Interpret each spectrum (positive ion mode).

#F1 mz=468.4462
468.442, 28 "C29H58NO3+ (precursor)"
369.360, 15
368.353, 100 "C23H46NO2+"
328.322, 11 "C20H42NO2+"
312.298, 6
311.296, 54 "C20H39O2+"
293.694, 4
184.177, 3
110.098, 3
102.096, 6
Interpretation: [M+H]+ of C29H57NO3; a weak lead is CCCCCCCCCCCCCCCCCC(=O)OCCN1C(C)(C)CC(O)CC1(C)C or something close to it. Estimated probability 0.66. Eluted at 6.2 min.
Chance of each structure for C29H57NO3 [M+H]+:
CCCCCCCCCCCCCCCCCC(=O)OCCN1C(C)(C)CC(O)CC1(C)C, p=0.66
not listed, p=0.34

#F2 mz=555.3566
555.354, 100 "C28H52NaO9+ (precursor)"
410.297, 13
409.296, 54
386.230, 6
385.221, 15
357.189, 42
239.162, 15
211.131, 27
187.060, 4
169.047, 7 "C6H10NaO4+"
Interpretation: [M+Na]+ of C28H52O9; a weak lead is CCCCCCCCCC(CC(=O)O)OC(=O)CC(CCCCCCC)OC1OC(C)C(O)C(O)C1O or something close to it. Likely class: Fatty Acyls. Estimated probability 0.52. Eluted at 5.8 min.
Chance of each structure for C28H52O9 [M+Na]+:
CCCCCCCCCC(CC(=O)O)OC(=O)CC(CCCCCCC)OC1OC(C)C(O)C(O)C1O, p=0.41
CCCCCCCCCC(CC(=O)OC(CCCCCCC)CC(=O)O)OC1OC(C)C(O)C(O)C1O, p=0.14
not listed, p=0.45

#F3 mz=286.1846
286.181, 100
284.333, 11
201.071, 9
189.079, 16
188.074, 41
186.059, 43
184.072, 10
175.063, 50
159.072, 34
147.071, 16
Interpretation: Probably not a sample metabolite as such: calcium adduct ion, CaC15H29NNa+. Estimated probability 0.79. Eluted at 5.9 min.

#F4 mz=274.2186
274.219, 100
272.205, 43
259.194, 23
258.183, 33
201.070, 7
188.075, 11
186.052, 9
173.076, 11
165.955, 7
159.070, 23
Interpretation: Tentative composition C18H28NO+. This scan alone may not settle the call. Eluted at 6.1 min.

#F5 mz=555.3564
555.349, 100 "C28H52NaO9+ (precursor)"
410.293, 14
409.294, 77
385.219, 12
358.190, 8
357.191, 34
239.167, 14 "C14H23O3+"
212.140, 7
211.130, 33 "C10H20NaO3+"
169.048, 11
Interpretation: [M+Na]+ of C28H52O9; a weak lead is CCCCCCCCCC(CC(=O)O)OC(=O)CC(CCCCCCC)OC1OC(C)C(O)C(O)C1O or something close to it. Estimated probability 0.52. Eluted at 5.9 min.
Chance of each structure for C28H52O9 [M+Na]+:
CCCCCCCCCC(CC(=O)O)OC(=O)CC(CCCCCCC)OC1OC(C)C(O)C(O)C1O, p=0.40
CCCCCCCCCC(CC(=O)OC(CCCCCCC)CC(=O)O)OC1OC(C)C(O)C(O)C1O, p=0.15
not listed, p=0.45

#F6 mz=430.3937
316.236, 6
314.221, 4
313.295, 5
312.303, 18
311.297, 100 "C20H39O2+"
290.178, 5
173.068, 4
163.150, 8
158.968, 4
Interpretation: [M]+ of C25H52NO4; a weak lead is bis(2-hydroxyethyl)-methyl-(2-octadecanoyloxyethyl)azanium, CCCCCCCCCCCCCCCCCC(=O)OCC[N+](C)(CCO)CCO or something close to it. Estimated probability 0.61. Eluted at 5.7 min.
Chance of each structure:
bis(2-hydroxyethyl)-methyl-(2-octadecanoyloxyethyl)azanium, CCCCCCCCCCCCCCCCCC(=O)OCC[N+](C)(CCO)CCO as [M]+, p=0.61
2-(2-prop-2-enoxyethoxy)ethyl octadecanoate, C=CCOCCOCCOC(=O)CCCCCCCCCCCCCCCCC as [M+NH4]+, p=0.04
2-[2-[2-(methylamino)ethoxy]ethoxy]ethyl octadecanoate, CCCCCCCCCCCCCCCCCC(=O)OCCOCCOCCNC as [M+H]+, p=0.03
not listed, p=0.32

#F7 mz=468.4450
468.443, 31 "C29H58NO3+ (precursor)"
412.389, 7
370.357, 4
369.352, 22 "C27H45+ (loss of C2H13NO3)"
368.353, 100 "C23H46NO2+"
353.263, 5
328.324, 18 "C20H42NO2+"
312.298, 11
311.299, 49
102.090, 6 "C5H12NO+"
Interpretation: [M+H]+ of C29H57NO3; a weak lead is CCCCCCCCCCCCCCCCCC(=O)OCCN1C(C)(C)CC(O)CC1(C)C or something close to it. This scan alone may not settle the call. Estimated probability 0.56. Eluted at 6.0 min.
Chance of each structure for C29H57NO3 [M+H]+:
CCCCCCCCCCCCCCCCCC(=O)OCCN1C(C)(C)CC(O)CC1(C)C, p=0.56
not listed, p=0.44

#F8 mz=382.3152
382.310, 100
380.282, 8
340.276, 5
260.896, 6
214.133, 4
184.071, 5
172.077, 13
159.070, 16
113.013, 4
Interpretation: Tentative composition C26H40NO+. This scan alone may not settle the call. Eluted at 6.4 min.

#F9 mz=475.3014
464.137, 8
382.172, 8
364.167, 11
363.174, 55 "C20H28O4P+"
325.128, 17
308.117, 8
307.111, 100 "C16H20O4P+"
252.053, 10
251.051, 53
147.125, 8
Interpretation: Ion C28H44O4P+, likely [M+H]+ of C28H43O4P; structure open. Estimated probability 0.85. Eluted at 5.8 min.
Chance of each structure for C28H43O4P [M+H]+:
bis(2,4-ditert-butylphenyl) hydrogen phosphate, CC(C)(C)c1ccc(OP(=O)(O)Oc2ccc(C(C)(C)C)cc2C(C)(C)C)c(C(C)(C)C)c1, p=0.30
bis(2,6-ditert-butylphenyl) hydrogen phosphate, CC(C)(C)c1cccc(C(C)(C)C)c1OP(=O)(O)Oc1c(C(C)(C)C)cccc1C(C)(C)C, p=0.07
CC(C)(C)CC(C)(C)c1ccc(OP(=O)(O)Oc2ccc(C(C)(C)CC(C)(C)C)cc2)cc1, p=0.04
bis(3,5-ditert-butylphenyl) hydrogen phosphate, CC(C)(C)c1cc(OP(=O)(O)Oc2cc(C(C)(C)C)cc(C(C)(C)C)c2)cc(C(C)(C)C)c1, p=0.03
not listed, p=0.56

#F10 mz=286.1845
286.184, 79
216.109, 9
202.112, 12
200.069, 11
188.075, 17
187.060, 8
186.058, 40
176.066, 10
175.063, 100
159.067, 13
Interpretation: Probably not a sample metabolite as such: calcium adduct ion, CaC15H29NNa+. This scan alone may not settle the call. Estimated probability 0.71. Eluted at 5.7 min.

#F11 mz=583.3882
583.380, 100 "C30H56NaO9+ (precursor)"
518.342, 7
438.325, 18
437.322, 44 "C24H46NaO5+"
385.225, 47 "C20H33O7+"
357.189, 6
239.163, 32
236.945, 10
235.104, 8
187.056, 7
Interpretation: Ion C30H56NaO9+, likely [M+Na]+ of C30H56O9; structure open. Likely class: Fatty Acyls. This scan alone may not settle the call. Estimated probability 0.89. Eluted at 6.3 min.
Chance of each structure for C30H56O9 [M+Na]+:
CCCCCCCCCC(CC(=O)O)OC(=O)CC(CCCCCCCCC)OC1OC(C)C(O)C(O)C1O, p=0.40
not listed, p=0.60

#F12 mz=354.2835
354.282, 100 "C24H36NO+ (precursor)"
352.265, 4
188.090, 3
186.097, 4
184.073, 5
183.071, 5
173.083, 8
172.076, 17 "C11H10NO+"
160.071, 3
159.066, 11
Interpretation: Tentative composition C24H36NO+. This scan alone may not settle the call. Estimated probability 0.77. Eluted at 5.8 min.
Chance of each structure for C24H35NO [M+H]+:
1-methyl-2-[(Z)-tetradec-3-enyl]quinolin-4-one, CCCCCCCCCCC=CCCc1cc(=O)c2ccccc2n1C, p=0.11
1-methyl-2-[(Z)-tetradec-4-enyl]quinolin-4-one, CCCCCCCCCC=CCCCc1cc(=O)c2ccccc2n1C, p=0.07
1-methyl-2-[(Z)-tetradec-5-enyl]quinolin-4-one, CCCCCCCCC=CCCCCc1cc(=O)c2ccccc2n1C, p=0.04
CCCCCC=CCCCCCCCCc1cc(=O)c2ccccc2[nH]1 (in silico), p=0.03
not listed, p=0.75

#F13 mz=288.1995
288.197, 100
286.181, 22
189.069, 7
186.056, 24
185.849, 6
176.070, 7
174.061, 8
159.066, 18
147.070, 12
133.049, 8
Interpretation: Tentative composition C18H26NO2+. This scan alone may not settle the call. Eluted at 6.2 min.

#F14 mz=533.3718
199.171, 57 "C12H23O2+"
181.160, 100 "C12H21O+"
171.137, 36 "C10H19O2+"
164.151, 17
163.150, 78 "C12H19+"
154.134, 17
153.130, 86
135.119, 20
111.113, 12
97.064, 15 "C6H9O+"
Interpretation: [M+H]+ of C28H52O9; a weak lead is CCCCCCCCCC(CC(=O)OC(CCCCCCC)CC(=O)O)OC1OC(C)C(O)C(O)C1O or something close to it. Likely class: Fatty Acyls. Estimated probability 0.52. Eluted at 5.8 min.
Chance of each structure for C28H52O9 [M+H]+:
CCCCCCCCCC(CC(=O)OC(CCCCCCC)CC(=O)O)OC1OC(C)C(O)C(O)C1O, p=0.26
CCCCCCCCCC(CC(=O)O)OC(=O)CC(CCCCCCC)OC1OC(C)C(O)C(O)C1O, p=0.18
not listed, p=0.56

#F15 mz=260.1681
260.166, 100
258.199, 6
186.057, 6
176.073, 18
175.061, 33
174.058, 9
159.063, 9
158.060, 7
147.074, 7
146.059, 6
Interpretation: Probably not a sample metabolite as such: calcium adduct ion, CaC15H26N+. Estimated probability 0.68. Eluted at 7.0 min.

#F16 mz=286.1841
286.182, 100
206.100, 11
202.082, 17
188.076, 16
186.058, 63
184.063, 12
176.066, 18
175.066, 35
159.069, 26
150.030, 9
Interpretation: Tentative composition C18H24NO2+. This scan alone may not settle the call. Much of the strong signal is not assigned to this ion. Eluted at 5.9 min.

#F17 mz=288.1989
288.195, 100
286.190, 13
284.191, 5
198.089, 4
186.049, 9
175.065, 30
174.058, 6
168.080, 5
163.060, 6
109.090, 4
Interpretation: Tentative composition C18H26NO2+. This scan alone may not settle the call. Eluted at 6.1 min.

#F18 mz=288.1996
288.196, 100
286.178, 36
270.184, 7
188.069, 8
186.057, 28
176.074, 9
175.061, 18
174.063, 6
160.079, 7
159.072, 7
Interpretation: Probably not a sample metabolite as such: calcium adduct ion, CaC17H30N+. Estimated probability 0.56. Eluted at 6.3 min.

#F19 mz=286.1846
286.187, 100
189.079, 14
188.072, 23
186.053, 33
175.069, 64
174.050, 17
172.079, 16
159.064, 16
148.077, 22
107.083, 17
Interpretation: Probably not a sample metabolite as such: calcium adduct ion, CaC17H28N+. This scan alone may not settle the call. Estimated probability 0.72. Eluted at 6.7 min.

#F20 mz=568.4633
568.458, 17 "C33H62NO6+ (precursor)"
394.366, 12 "C25H48NO2+"
369.361, 19
368.353, 100 "C23H46NO2+"
328.316, 5
313.091, 9
312.295, 14
311.298, 31 "C20H39O2+"
102.092, 9 "C5H12NO+"
81.072, 6
Interpretation: Ion C33H62NO6+, likely [M+H]+ of C33H61NO6; structure open. Estimated probability 0.83. Eluted at 6.2 min.
Chance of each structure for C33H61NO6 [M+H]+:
CCCCCCCCCCCCCCCCCC(=O)OCCN1C(C)(C)CC(OC(=O)CCC(=O)O)CC1(C)C (in silico), p=0.22
not listed, p=0.78

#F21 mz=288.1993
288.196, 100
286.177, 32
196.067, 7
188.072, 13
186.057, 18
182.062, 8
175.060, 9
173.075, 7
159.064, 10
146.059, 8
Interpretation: Tentative composition C18H26NO2+. This scan alone may not settle the call. Eluted at 6.1 min.

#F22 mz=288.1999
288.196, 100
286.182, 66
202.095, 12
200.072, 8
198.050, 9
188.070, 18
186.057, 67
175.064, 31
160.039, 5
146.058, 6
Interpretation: Probably not a sample metabolite as such: magnesium adduct ion, MgC14H29N2ONa+. Estimated probability 0.58. Eluted at 5.8 min.

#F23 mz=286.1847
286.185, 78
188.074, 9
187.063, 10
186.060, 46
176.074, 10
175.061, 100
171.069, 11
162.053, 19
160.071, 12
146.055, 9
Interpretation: Probably not a sample metabolite as such: calcium adduct ion, CaC15H29NNa+. This scan alone may not settle the call. Estimated probability 0.61. Eluted at 6.9 min.

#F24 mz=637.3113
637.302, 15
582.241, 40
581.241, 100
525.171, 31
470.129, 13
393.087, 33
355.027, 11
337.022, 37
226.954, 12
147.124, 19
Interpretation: Tentative composition C33H51O8P2+. This scan alone may not settle the call. Eluted at 6.2 min.

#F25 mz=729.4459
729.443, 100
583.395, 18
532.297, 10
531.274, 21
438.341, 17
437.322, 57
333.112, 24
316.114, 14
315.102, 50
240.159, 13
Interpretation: Ion C36H66NaO13+, likely [M+Na]+ of C36H66O13; structure open. This scan alone may not settle the call. Estimated probability 0.82. Eluted at 5.9 min.
Chance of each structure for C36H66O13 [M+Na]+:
CCCCCCCCCC(CC(=O)O)OC(=O)CC(CCCCCCCCC)OC1OC(C)C(O)C(O)C1OC1OC(C)C(O)C(O)C1O, p=0.39
not listed, p=0.61

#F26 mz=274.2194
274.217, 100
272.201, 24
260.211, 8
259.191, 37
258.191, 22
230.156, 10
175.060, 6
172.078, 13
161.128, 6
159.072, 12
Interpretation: Tentative composition C18H28NO+. This scan alone may not settle the call. Eluted at 6.1 min.

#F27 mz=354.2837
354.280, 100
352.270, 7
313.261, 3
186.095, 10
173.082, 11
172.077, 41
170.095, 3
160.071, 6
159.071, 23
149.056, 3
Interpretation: Tentative composition C24H36NO+. This scan alone may not settle the call. Eluted at 5.8 min.

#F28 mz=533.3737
199.171, 55 "C12H23O2+"
182.163, 13
181.160, 70 "C12H21O+"
171.139, 39 "C10H19O2+"
164.150, 10
163.150, 60 "C12H19+"
153.128, 100 "C10H17O+"
135.117, 29 "C10H15+"
107.087, 9 "C8H11+"
97.074, 7
Interpretation: [M+H]+ of C28H52O9; a weak lead is CCCCCCCCCC(CC(=O)OC(CCCCCCC)CC(=O)O)OC1OC(C)C(O)C(O)C1O or something close to it. Likely class: Fatty Acyls. Estimated probability 0.52. Eluted at 5.8 min.
Chance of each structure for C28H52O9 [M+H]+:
CCCCCCCCCC(CC(=O)OC(CCCCCCC)CC(=O)O)OC1OC(C)C(O)C(O)C1O, p=0.26
CCCCCCCCCC(CC(=O)O)OC(=O)CC(CCCCCCC)OC1OC(C)C(O)C(O)C1O, p=0.18
not listed, p=0.56

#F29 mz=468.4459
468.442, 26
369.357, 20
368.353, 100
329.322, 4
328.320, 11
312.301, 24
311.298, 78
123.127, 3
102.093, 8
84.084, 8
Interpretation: [M+H]+ of C29H57NO3; a weak lead is CCCCCCCCCCCCCCCCCC(=O)OCCN1C(C)(C)CC(O)CC1(C)C or something close to it. Eluted at 6.1 min.

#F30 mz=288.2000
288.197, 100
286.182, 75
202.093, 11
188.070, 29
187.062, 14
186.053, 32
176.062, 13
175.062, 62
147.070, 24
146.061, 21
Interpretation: Probably not a sample metabolite as such: calcium adduct ion, CaC17H30N+. Estimated probability 0.56. Eluted at 6.1 min.

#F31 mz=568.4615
568.458, 19 "C33H62NO6+ (precursor)"
423.314, 5 "C25H43O5+"
369.359, 12
368.352, 100 "C23H46NO2+"
312.300, 9
311.299, 24
274.190, 5
123.118, 16 "C9H15+"
102.089, 5
82.074, 5
Interpretation: Ion C33H62NO6+, likely [M+H]+ of C33H61NO6; structure open. Estimated probability 0.84. Eluted at 6.1 min.
Chance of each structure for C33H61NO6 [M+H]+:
CCCCCCCCCCCCCCCCCC(=O)OCCN1C(C)(C)CC(OC(=O)CCC(=O)O)CC1(C)C (in silico), p=0.22
not listed, p=0.78

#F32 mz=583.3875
583.383, 100 "C30H56NaO9+ (precursor)"
546.346, 8
540.349, 8
441.244, 9 "C21H38NaO8+"
437.325, 51
386.220, 14
385.222, 23
267.195, 8
239.162, 25
187.059, 16
Interpretation: Ion C30H56NaO9+, likely [M+Na]+ of C30H56O9; structure open. Likely class: Fatty Acyls. This scan alone may not settle the call. Estimated probability 0.90. Eluted at 6.3 min.
Chance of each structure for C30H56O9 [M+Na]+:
CCCCCCCCCC(CC(=O)O)OC(=O)CC(CCCCCCCCC)OC1OC(C)C(O)C(O)C1O, p=0.45
not listed, p=0.55

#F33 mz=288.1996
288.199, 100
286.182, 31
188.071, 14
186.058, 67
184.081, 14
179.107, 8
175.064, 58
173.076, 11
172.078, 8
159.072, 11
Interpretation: Probably not a sample metabolite as such: magnesium adduct ion, MgC14H29N2ONa+. Estimated probability 0.58. Eluted at 5.7 min.

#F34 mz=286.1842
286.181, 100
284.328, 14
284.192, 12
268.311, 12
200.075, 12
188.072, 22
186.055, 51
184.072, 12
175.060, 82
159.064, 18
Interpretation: Tentative composition C18H24NO2+. This scan alone may not settle the call. Much of the strong signal is not assigned to this ion. Eluted at 6.8 min.

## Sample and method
Species: Pseudomonas aeruginosa
Mass spectrometer: microTOF LC
Study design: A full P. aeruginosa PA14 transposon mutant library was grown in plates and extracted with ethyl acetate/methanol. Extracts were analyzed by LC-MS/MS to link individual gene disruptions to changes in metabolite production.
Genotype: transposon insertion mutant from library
Strain: PA14
Extract: ethyl acetate/methanol
Project: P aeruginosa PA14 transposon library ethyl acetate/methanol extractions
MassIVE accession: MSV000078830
